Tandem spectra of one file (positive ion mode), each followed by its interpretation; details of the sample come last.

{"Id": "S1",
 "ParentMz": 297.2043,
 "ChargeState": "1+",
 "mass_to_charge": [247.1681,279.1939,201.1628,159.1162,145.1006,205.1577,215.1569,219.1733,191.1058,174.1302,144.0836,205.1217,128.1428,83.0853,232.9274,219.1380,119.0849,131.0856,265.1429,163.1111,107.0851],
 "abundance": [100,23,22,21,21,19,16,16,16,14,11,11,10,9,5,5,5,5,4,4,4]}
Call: By mass alone: 128.1428 C8H18N+, 83.0853 C6H11+. Formula: undetermined. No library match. It comes off at 9.1 min.

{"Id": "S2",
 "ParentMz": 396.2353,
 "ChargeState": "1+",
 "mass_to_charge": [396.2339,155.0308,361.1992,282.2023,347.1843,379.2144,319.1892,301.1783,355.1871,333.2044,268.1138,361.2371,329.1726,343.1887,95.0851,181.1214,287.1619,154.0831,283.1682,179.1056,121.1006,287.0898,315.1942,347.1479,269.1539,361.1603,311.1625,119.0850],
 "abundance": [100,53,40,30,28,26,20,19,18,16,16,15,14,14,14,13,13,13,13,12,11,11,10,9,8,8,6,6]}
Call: By mass alone: 121.1006 C9H13+, 119.0850 C9H11+, 95.0851 C7H11+. Formula: undetermined. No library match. It comes off at 9.2 min.

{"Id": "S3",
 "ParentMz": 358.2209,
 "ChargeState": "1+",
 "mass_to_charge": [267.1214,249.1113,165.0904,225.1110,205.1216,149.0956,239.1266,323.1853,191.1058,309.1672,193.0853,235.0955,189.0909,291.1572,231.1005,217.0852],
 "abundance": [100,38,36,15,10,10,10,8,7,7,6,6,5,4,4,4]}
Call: By mass alone: 165.0904 C10H13O2+, 149.0956 C10H13O+. Formula: undetermined. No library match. It comes off at 9.2 min.

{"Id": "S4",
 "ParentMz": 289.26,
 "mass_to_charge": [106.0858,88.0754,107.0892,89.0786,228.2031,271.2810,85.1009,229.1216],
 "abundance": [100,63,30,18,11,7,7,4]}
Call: By mass alone: 106.0858 C4H12NO2+, 88.0754 C4H10NO+, 85.1009 C6H13+. Formula: undetermined. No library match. It comes off at 9.2 min.

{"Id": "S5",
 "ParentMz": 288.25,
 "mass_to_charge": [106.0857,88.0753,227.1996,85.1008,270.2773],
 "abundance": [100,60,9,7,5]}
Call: By mass alone: 88.0753 C4H10NO+, 85.1008 C6H13+. Formula: undetermined. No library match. It comes off at 9.2 min.

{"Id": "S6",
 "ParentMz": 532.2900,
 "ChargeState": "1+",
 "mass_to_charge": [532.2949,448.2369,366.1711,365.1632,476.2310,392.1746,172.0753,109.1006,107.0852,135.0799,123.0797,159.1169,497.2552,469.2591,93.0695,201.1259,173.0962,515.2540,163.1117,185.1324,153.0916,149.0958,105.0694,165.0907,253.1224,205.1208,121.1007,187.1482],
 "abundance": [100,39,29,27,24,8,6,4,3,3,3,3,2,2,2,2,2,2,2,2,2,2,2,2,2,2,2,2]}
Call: By mass alone: 135.0799 C9H11O+, 123.0797 C8H11O+, 109.1006 C8H13+, 107.0852 C8H11+, 93.0695 C7H9+. Formula: undetermined. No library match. It comes off at 9.2 min.

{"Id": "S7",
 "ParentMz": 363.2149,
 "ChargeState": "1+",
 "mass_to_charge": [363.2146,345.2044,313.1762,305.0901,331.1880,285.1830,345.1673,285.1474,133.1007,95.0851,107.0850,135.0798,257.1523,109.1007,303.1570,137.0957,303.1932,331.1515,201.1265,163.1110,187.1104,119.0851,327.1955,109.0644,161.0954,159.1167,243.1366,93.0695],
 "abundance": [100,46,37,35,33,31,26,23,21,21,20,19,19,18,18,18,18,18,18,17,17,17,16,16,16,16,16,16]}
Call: By mass alone: 163.1110 C11H15O+, 137.0957 C9H13O+, 135.0798 C9H11O+, 133.1007 C10H13+, 119.0851 C9H11+, 109.1007 C8H13+, 109.0644 C7H9O+, 107.0850 C8H11+, 95.0851 C7H11+, 93.0695 C7H9+. Formula: undetermined. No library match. It comes off at 9.2 min.

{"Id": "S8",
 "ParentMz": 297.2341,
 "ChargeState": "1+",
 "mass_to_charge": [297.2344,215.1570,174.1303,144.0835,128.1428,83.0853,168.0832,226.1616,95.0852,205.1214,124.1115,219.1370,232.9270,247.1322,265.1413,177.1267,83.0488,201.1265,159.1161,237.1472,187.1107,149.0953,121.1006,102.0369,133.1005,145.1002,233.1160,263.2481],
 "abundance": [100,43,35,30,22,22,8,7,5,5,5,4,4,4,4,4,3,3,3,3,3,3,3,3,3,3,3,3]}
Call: By mass alone: 128.1428 C8H18N+, 124.1115 C8H14N+, 121.1006 C9H13+, 95.0852 C7H11+, 83.0853 C6H11+, 83.0488 C5H7O+. Formula: undetermined. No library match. It comes off at 9.2 min.

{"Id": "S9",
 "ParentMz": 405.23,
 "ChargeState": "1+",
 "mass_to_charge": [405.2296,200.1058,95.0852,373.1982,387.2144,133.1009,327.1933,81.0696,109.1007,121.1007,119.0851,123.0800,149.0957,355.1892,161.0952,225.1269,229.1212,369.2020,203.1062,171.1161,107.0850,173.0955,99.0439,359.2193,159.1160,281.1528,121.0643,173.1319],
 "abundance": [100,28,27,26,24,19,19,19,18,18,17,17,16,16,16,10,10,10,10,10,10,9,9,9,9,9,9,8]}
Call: By mass alone: 173.1319 C13H17+, 171.1161 C13H15+, 159.1160 C12H15+, 149.0957 C10H13O+, 133.1009 C10H13+, 123.0800 C8H11O+, 121.1007 C9H13+, 121.0643 C8H9O+, 119.0851 C9H11+, 109.1007 C8H13+, 107.0850 C8H11+, 99.0439 C5H7O2+, 95.0852 C7H11+, 81.0696 C6H9+. Formula: undetermined. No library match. It comes off at 9.3 min.

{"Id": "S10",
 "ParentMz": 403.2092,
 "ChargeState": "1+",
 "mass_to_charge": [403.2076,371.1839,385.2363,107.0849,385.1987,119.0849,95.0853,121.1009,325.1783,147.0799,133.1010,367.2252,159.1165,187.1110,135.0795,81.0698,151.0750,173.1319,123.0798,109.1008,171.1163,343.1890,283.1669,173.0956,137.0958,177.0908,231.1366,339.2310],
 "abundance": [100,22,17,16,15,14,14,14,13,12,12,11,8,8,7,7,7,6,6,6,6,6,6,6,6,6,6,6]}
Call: By mass alone: 173.1319 C13H17+, 171.1163 C13H15+, 159.1165 C12H15+, 151.0750 C9H11O2+, 137.0958 C9H13O+, 135.0795 C9H11O+, 133.1010 C10H13+, 123.0798 C8H11O+, 121.1009 C9H13+, 119.0849 C9H11+, 109.1008 C8H13+, 107.0849 C8H11+, 95.0853 C7H11+, 81.0698 C6H9+. Formula: undetermined. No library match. It comes off at 9.3 min.

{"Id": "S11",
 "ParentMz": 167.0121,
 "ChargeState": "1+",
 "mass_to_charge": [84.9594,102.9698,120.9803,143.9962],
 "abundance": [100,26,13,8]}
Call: Reads as inorganic or metal-containing ion. It comes off at 9.3 min.

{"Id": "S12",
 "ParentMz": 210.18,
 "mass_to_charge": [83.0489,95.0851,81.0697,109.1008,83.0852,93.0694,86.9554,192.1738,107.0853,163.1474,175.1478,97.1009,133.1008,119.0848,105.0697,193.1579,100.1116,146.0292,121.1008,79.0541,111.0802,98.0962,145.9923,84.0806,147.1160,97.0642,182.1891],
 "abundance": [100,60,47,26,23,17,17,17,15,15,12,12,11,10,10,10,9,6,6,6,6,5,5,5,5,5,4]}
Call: Formula: undetermined. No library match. It comes off at 9.3 min.

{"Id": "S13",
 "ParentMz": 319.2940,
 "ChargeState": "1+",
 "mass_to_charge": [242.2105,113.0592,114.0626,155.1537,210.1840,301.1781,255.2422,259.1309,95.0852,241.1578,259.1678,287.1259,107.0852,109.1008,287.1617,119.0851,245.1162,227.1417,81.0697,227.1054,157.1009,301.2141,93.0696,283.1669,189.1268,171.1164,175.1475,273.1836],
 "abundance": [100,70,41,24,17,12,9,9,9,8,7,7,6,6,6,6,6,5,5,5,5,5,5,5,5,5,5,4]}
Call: By mass alone: 119.0851 C9H11+, 113.0592 C6H9O2+, 109.1008 C8H13+, 107.0852 C8H11+, 95.0852 C7H11+, 81.0697 C6H9+. Formula: undetermined. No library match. It comes off at 9.4 min.

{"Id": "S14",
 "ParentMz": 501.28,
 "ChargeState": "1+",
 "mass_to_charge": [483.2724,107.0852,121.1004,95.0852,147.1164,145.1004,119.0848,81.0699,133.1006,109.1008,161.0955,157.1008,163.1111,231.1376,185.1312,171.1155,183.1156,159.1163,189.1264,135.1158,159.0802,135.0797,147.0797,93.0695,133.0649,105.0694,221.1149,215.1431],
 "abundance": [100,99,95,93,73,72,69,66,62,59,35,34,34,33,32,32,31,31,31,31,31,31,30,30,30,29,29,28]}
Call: By mass alone: 171.1155 C13H15+, 163.1111 C11H15O+, 159.1163 C12H15+, 157.1008 C12H13+, 147.1164 C11H15+, 145.1004 C11H13+, 135.1158 C10H15+, 135.0797 C9H11O+, 133.1006 C10H13+, 121.1004 C9H13+, 119.0848 C9H11+, 109.1008 C8H13+, 107.0852 C8H11+, 105.0694 C8H9+, 95.0852 C7H11+, 93.0695 C7H9+, 81.0699 C6H9+. Formula: undetermined. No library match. It comes off at 9.4 min.

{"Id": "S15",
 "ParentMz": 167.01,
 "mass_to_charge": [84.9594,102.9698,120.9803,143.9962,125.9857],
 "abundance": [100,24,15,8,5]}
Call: Likely calcium adduct ion: CaC3H8N2O2Na+. It comes off at 9.4 min.

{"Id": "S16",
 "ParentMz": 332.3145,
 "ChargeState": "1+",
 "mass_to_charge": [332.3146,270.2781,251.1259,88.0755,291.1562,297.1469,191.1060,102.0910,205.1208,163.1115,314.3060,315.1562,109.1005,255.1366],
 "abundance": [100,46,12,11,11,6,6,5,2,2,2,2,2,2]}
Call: By mass alone: 102.0910 C5H12NO+, 88.0755 C4H10NO+. Formula: undetermined. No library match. It comes off at 9.5 min.

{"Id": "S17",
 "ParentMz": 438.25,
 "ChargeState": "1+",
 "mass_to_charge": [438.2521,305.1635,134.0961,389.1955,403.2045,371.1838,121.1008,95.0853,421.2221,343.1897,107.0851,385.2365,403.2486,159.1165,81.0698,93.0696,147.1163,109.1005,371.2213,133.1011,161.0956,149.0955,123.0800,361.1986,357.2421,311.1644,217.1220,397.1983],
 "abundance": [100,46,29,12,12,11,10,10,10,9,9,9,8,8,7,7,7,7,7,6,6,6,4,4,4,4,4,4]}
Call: By mass alone: 159.1165 C12H15+, 149.0955 C10H13O+, 147.1163 C11H15+, 134.0961 C9H12N+, 133.1011 C10H13+, 123.0800 C8H11O+, 121.1008 C9H13+, 109.1005 C8H13+, 107.0851 C8H11+, 95.0853 C7H11+, 93.0696 C7H9+, 81.0698 C6H9+. Formula: undetermined. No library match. It comes off at 9.5 min.

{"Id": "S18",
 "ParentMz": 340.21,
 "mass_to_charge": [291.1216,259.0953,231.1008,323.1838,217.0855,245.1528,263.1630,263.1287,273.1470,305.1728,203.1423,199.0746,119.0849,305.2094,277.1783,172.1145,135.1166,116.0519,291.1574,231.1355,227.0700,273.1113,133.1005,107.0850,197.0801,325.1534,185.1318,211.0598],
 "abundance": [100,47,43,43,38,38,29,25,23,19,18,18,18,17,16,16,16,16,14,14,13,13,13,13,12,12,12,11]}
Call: By mass alone: 135.1166 C10H15+, 133.1005 C10H13+, 119.0849 C9H11+, 107.0850 C8H11+. Formula: undetermined. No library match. It comes off at 9.5 min.

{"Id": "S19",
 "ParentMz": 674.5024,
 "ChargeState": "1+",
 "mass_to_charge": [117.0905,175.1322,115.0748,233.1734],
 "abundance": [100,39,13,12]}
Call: By mass alone: 117.0905 C6H13O2+, 115.0748 C6H11O2+. Formula: undetermined. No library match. It comes off at 9.5 min.

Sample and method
Source given for the study: environmental samples
MS platform: Q Exactive
Preparation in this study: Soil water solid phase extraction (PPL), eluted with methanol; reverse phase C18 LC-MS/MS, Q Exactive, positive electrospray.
Sample: material: soil dissolved organic matter; method: C18 reverse phase, positive mode, Q Exactive; extract: solid phase extraction (PPL), methanol
Dataset: Soil DOM
